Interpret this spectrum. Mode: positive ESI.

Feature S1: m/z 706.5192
strong (>30%): 184.074 365.137
medium (5-30%): 108.086 117.092 [C6H13O2+] 157.123 [C9H17O2+] 175.133 [C9H19O3+] 185.078 366.141
weak (<5%): 99.081 [C6H11O+] 702.958
Annotation: Ion formula probably C41H73NO6P+. This ion alone may not settle the call. Estimated probability 0.72. Retention 553 s.

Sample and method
Source: Homo sapiens
Instrument: maXis
Study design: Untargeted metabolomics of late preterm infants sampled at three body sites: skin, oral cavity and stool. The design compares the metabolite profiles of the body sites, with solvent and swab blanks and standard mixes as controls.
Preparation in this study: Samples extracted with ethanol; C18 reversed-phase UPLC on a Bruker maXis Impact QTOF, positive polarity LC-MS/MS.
Material: oral cavity swab
Method: C18 RP-UPLC maXis Impact positive mode
Clinical group: healthy late preterm infant
Repository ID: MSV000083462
